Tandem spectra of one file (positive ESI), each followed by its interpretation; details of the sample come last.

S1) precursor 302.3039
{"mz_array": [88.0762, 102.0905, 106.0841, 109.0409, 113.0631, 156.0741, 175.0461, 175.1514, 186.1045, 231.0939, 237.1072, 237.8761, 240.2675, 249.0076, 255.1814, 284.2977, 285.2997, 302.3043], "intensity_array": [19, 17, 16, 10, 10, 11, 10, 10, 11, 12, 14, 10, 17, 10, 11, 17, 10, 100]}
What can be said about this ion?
Ion formula probably C18H40NO2+. It comes off at 5.9 min.

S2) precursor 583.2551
{"mz_array": [93.0544, 99.0823, 158.0920, 251.1134, 261.0127, 279.1169, 285.1161, 287.1368, 297.1223, 298.1274, 299.1332, 418.2066, 433.1917, 447.8047, 459.5547, 523.2338, 566.2560, 583.2534], "intensity_array": [7, 6, 6, 11, 7, 9, 12, 9, 100, 29, 8, 7, 6, 7, 6, 7, 11, 79], "annotation": ["C3H9O3+", "", "C6H12N3O2+", "C11H15N4O3+", "", "C22H15+", "", "", "", "", "", "", "C29H25N2O2+", "", "", "C31H31N4O4+ loss of C2H4O2", "", "C33H35N4O6+ precursor"]}
Identity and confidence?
Ion formula probably C33H35N4O6+. Confidence 0.84. It comes off at 5.3 min.

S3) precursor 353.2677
{"mz_array": [82.0753, 91.0552, 93.0702, 101.0396, 107.0843, 109.1004, 119.0851, 121.0637, 133.1020, 148.0856, 163.1518, 175.1453, 177.7954, 230.1397, 263.2456, 293.2115, 294.2129, 353.2656], "intensity_array": [12, 10, 10, 10, 15, 30, 18, 17, 15, 16, 10, 11, 11, 11, 16, 100, 23, 24], "annotation": ["", "C7H7+", "C7H9+", "", "", "", "C9H11+", "", "C10H13+", "", "", "", "", "", "", "C16H30NaO3+ loss of C3H8O", "", "C19H38NaO4+ precursor"]}
Which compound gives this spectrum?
Likely the lipid MG 16:0 (C19H38O4, [M+Na]+). This ion alone may not settle the call. Confidence 0.72. It comes off at 7.8 min.

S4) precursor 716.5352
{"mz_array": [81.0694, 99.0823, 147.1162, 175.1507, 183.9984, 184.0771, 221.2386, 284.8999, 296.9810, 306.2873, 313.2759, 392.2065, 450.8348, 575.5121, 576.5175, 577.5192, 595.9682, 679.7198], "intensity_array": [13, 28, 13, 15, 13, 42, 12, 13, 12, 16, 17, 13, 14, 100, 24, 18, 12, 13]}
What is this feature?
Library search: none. No formula scored well. Precursor loses C2H8NO4P to 575.5121. It comes off at 8.8 min.

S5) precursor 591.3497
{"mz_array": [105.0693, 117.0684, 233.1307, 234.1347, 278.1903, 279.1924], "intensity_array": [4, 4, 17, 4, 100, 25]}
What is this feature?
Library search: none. No formula scored well. It comes off at 4.6 min.

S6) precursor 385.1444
{"mz_array": [50.0476, 107.0490, 124.0873, 125.9434, 128.0650, 135.9742, 186.0312, 186.1016, 198.1023, 199.1073, 200.1172, 200.9669, 204.0415, 214.0984, 215.1024, 262.0647, 319.1652, 385.1418], "intensity_array": [7, 7, 11, 8, 8, 8, 10, 10, 100, 22, 37, 8, 8, 73, 15, 11, 7, 12], "annotation": ["", "C7H7O+", "C6H10N3+", "", "", "", "", "C11H12N3+", "", "", "C12H14N3+", "", "", "", "", "C12H12N3O2S+", "C18H19N6+ loss of H2O2S", "C18H21N6O2S+ precursor"]}
What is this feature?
Likely formula C18H20N6O2S ([M+H]+, ion C18H21N6O2S+). This scan alone may not settle the call. Confidence 0.75. It comes off at 4.5 min.
Possible structures for C18H20N6O2S [M+H]+ (probability): Cc1cc(C)nc(Nc2ccc(S(=O)(=O)Nc3nc(C)cc(C)n3)cc2)n1 (in silico) (14%) | none of these (86%)

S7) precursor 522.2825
{"mz_array": [77.0363, 83.0867, 93.0737, 95.0836, 109.0995, 151.1440, 189.1613, 225.2025, 229.0750, 247.1246, 260.0555, 265.1273, 287.1102, 331.1540, 337.2715, 338.2766, 349.1653, 367.1779], "intensity_array": [7, 6, 7, 6, 15, 8, 10, 6, 15, 6, 6, 9, 11, 7, 100, 19, 14, 13], "annotation": ["", "C6H11+", "", "C7H11+", "C8H13+", "", "", "", "", "", "", "", "", "", "C21H37O3+", "", "", ""]}
What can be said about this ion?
Ion formula probably C24H45NO9P+. Confidence 0.67. It comes off at 6.1 min.

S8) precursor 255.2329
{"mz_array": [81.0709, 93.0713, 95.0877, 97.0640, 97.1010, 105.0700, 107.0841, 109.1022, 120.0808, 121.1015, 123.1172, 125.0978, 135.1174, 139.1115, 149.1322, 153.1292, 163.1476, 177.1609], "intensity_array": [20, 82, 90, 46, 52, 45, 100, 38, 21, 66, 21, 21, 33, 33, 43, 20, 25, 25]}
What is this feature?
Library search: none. No formula scored well. Fragments with one fitting formula: 125.0978 C8H13O+, 123.1172 C9H15+, 109.1022 C8H13+, 97.1010 C7H13+, 81.0709 C6H9+. It comes off at 7.9 min.

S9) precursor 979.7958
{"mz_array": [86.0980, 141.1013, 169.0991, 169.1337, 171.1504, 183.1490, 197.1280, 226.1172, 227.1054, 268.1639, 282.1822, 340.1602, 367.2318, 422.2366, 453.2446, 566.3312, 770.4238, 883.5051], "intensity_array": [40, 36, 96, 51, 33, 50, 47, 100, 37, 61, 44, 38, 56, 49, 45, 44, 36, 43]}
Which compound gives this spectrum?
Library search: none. No formula scored well. Fragments with one fitting formula: 86.0980 C5H12N+. It comes off at 4.6 min.

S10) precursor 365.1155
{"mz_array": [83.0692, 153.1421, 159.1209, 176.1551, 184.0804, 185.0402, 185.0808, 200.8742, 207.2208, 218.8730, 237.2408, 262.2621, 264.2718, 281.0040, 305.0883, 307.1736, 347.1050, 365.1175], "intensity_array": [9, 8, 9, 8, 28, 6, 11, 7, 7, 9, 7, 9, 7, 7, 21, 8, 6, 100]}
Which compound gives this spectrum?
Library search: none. Tentative formulas, best first: C13H21N2O10+ 0.17. Precursor loses H2O to 347.1050. It comes off at 9.4 min.

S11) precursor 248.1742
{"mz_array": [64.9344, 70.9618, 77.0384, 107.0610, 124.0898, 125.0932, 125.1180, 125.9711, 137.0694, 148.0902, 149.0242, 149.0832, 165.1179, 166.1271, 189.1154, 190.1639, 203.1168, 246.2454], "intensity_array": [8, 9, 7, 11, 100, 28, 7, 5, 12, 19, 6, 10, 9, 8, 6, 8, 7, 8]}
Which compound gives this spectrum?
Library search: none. Tentative formulas, best first: C14H22N3O+ 0.13. It comes off at 9.4 min.

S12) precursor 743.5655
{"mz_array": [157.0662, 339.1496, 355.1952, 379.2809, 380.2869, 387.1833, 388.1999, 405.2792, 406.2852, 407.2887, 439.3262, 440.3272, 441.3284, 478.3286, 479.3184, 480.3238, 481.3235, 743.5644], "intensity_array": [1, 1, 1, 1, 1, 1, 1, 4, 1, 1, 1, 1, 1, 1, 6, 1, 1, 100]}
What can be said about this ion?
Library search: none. No formula scored well. It comes off at 8.1 min.

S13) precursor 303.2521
{"mz_array": [79.0541, 85.1010, 95.0856, 96.0876, 107.0866, 109.1003, 111.1177, 117.0718, 123.1168, 151.1474, 159.1361, 211.2054, 212.2102, 213.2094, 229.2142, 247.2299, 285.2418, 286.2516], "intensity_array": [32, 11, 81, 15, 11, 100, 13, 12, 39, 16, 15, 52, 14, 15, 22, 15, 18, 14], "annotation": ["C6H7+", "C6H13+", "C7H11+", "", "C8H11+", "C8H13+", "C8H15+", "", "C9H15+", "C11H19+", "C9H19O2+", "C14H27O+ loss of C3H8O3", "", "", "C14H29O2+ loss of C3H6O2", "", "C17H33O3+ loss of H2O", ""]}
What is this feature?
Likely formula C17H34O4 ([M+H]+, ion C17H35O4+). Confidence 0.93. It comes off at 7.2 min.

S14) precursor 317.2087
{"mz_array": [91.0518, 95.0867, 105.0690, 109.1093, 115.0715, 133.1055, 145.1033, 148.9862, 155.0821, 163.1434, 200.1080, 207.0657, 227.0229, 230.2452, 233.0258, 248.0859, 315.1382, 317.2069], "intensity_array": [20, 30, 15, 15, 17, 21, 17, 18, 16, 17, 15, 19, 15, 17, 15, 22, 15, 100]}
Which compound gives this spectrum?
Composition C18H30NaO3+; not identified further. This ion alone may not settle the call. Much of the strong signal is not assigned to this ion. It comes off at 6.7 min.

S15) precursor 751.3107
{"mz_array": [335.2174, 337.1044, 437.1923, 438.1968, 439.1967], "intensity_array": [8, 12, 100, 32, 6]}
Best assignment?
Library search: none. No formula scored well. It comes off at 6.1 min.

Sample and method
Organism or sample type: Homo sapiens
Mass spectrometer: maXis
Run details: material: breast milk; extract: 50% ethanol; method: C18 RP-UHPLC, positive mode, maXis Impact
Title: Breast Milk metabolomics - Solvent Screen - take 2
Accession: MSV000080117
